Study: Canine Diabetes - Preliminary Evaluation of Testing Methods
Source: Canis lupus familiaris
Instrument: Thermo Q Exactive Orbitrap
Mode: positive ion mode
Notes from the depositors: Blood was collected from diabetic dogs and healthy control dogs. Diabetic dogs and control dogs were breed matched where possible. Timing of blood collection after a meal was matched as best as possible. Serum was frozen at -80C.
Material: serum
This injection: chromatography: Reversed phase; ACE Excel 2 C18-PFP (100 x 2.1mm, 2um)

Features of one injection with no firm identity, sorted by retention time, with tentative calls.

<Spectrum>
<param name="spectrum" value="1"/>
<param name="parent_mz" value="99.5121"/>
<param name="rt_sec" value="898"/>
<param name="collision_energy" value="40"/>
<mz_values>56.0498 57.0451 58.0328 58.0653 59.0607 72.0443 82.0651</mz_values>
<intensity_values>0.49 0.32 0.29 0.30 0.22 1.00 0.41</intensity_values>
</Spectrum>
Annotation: Not annotated.

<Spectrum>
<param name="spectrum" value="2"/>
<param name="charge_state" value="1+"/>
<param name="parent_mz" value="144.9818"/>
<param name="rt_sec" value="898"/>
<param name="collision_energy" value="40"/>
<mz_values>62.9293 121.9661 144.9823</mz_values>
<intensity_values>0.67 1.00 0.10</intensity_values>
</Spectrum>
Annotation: Likely inorganic or metal-containing ion. Confidence 0.80.

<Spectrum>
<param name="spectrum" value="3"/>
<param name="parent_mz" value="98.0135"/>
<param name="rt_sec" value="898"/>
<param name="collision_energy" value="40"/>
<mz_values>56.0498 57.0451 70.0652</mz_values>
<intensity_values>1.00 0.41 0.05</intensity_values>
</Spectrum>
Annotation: Not annotated. The spectrum may be mixed.

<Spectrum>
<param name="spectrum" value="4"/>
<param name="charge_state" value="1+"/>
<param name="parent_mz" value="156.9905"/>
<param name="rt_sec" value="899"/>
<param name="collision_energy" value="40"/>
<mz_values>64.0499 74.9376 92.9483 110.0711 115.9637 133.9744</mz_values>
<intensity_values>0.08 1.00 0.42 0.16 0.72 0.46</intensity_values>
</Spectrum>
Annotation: Likely inorganic or metal-containing ion. Confidence 0.80.

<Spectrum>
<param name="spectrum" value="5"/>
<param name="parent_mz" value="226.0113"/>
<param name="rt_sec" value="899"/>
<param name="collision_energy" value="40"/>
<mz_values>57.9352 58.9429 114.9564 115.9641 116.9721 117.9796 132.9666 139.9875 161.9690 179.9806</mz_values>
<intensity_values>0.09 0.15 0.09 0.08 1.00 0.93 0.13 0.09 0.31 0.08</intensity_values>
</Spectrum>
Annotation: Likely inorganic or metal-containing ion. Confidence 0.80.

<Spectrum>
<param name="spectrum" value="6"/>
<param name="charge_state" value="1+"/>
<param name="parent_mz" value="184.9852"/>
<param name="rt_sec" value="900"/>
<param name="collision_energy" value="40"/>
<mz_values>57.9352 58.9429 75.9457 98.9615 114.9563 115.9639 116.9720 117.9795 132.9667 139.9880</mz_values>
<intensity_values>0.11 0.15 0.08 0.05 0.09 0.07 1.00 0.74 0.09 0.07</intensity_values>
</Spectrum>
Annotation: Likely inorganic or metal-containing ion. Confidence 0.80.

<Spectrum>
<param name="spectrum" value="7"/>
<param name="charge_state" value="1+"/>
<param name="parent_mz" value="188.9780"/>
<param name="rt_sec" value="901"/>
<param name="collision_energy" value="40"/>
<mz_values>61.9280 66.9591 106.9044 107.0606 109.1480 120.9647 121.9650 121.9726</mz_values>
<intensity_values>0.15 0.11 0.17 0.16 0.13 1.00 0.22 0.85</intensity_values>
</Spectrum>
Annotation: Likely inorganic or metal-containing ion. Confidence 0.80.

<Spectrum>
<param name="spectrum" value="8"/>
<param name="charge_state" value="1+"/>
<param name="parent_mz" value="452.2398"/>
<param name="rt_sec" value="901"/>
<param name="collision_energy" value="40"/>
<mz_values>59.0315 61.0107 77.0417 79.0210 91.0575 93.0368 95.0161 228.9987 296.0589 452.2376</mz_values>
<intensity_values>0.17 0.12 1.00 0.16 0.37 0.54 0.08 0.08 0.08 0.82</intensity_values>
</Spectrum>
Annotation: Ranked ion formulas (unconfirmed): C23H38N3O2S2+ (score 0.08, explains 76%).

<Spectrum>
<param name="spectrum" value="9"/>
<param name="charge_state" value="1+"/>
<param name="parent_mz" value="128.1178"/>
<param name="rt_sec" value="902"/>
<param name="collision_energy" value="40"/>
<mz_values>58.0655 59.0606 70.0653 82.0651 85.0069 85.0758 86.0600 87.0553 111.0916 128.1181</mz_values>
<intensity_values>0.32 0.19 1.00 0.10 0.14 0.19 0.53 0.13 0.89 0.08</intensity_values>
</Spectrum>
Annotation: C6H14N3+; most likely C6H13N3 as [M+H]+. No structure assigned. Confidence 0.89.
Structure candidates for C6H13N3 [M+H]+, most likely first: 2-(2-methyl-4,5-dihydroimidazol-1-yl)ethanamine, CC1=NCCN1CCN (0.23); (2-methyl-1,4,5,6-tetrahydropyrimidin-6-yl)methanamine, CC1=NCCC(CN)N1 (0.06); 2,6-dimethyl-1,4,5,6-tetrahydropyrimidin-4-amine, CC1=NC(N)CC(C)N1 (0.04); none of these (0.67)
Fragment ions: 58.0655 C3H8N+ (loss of C3H6N2); 59.0606 C2H7N2+ (loss of C4H7N); 70.0653 C4H8N+ (loss of C2H6N2); 82.0651 C5H8N+ (loss of CH6N2); 85.0758 C4H9N2+ (loss of C2H5N); 111.0916 C6H11N2+ (loss of NH3); 128.1181 C6H14N3+ (precursor)

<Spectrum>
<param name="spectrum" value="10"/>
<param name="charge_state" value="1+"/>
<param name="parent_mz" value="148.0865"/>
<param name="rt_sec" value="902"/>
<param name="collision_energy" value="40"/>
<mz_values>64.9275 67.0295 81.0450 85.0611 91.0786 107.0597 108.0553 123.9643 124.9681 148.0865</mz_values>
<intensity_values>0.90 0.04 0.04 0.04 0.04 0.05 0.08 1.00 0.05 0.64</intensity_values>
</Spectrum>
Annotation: Best ion formula, uncertain: C8H10N3+. Some main peaks are unassigned, so the spectrum may be mixed.

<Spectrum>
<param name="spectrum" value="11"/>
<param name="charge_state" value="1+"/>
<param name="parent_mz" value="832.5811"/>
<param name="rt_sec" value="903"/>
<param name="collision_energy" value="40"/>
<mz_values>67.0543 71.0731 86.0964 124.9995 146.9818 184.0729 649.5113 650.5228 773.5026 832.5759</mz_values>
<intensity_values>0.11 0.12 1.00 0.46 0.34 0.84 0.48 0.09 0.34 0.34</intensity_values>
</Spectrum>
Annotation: Best ion formula, uncertain: C46H84NNaO8P+. Class: Glycerophospholipids. Confidence 0.57.
Fragment ions: 67.0543 C5H7+; 86.0964 C5H12N+; 146.9818 C2H5NaO4P+; 650.5228 C37H74NNaO4P+; 832.5759 C46H84NNaO8P+ (precursor)

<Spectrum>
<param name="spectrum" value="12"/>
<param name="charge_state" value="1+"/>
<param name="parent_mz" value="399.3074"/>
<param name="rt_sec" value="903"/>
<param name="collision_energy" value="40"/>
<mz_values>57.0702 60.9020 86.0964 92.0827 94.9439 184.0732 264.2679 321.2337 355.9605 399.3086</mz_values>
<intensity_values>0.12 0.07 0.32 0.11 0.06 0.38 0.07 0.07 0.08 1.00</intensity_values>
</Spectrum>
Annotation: No confident match or formula.

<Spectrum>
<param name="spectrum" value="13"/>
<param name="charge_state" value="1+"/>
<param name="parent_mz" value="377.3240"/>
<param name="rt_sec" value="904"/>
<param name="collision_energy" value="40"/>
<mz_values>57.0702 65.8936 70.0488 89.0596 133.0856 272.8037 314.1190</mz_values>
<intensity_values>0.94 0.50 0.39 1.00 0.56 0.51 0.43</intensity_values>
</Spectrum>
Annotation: C21H45O5+; most likely C21H44O5 as [M+H]+. No structure assigned. Class: Organooxygen compounds. A better scan would help confirm this. Confidence 0.80.
Structure candidates for C21H44O5 [M+H]+, most likely first: 2-[2-[2-(2-tridecoxyethoxy)ethoxy]ethoxy]ethanol, CCCCCCCCCCCCCOCCOCCOCCOCCO (0.33); none of these (0.67)
Fragment ions: 57.0702 C4H9+

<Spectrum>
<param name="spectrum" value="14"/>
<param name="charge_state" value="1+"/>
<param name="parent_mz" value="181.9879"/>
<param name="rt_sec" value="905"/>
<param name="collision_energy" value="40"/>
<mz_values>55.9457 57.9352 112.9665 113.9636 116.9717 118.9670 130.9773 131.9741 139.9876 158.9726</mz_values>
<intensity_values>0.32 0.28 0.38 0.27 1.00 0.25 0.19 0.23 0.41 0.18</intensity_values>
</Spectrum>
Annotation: Likely inorganic or metal-containing ion. Confidence 0.80.

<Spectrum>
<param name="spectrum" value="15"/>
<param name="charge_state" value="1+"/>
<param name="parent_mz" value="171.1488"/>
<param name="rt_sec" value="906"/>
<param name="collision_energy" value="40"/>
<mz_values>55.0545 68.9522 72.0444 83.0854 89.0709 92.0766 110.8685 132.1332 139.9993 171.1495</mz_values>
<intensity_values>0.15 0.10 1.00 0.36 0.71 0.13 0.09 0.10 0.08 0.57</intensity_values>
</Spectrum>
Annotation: C9H19N2O+; most likely C9H18N2O as [M+H]+. No structure assigned. Confidence 0.88.
Structure candidates for C9H18N2O [M+H]+, most likely first: 3-Cyclohexyl-1,1-dimethylurea, CN(C)C(=O)NC1CCCCC1 (0.27); none of these (0.73)
Fragment ions: 55.0545 C4H7+; 72.0444 C3H6NO+ (loss of C6H13N); 83.0854 C6H11+ (loss of C3H8N2O); 89.0709 C3H9N2O+ (loss of C6H10); 171.1495 C9H19N2O+ (precursor)
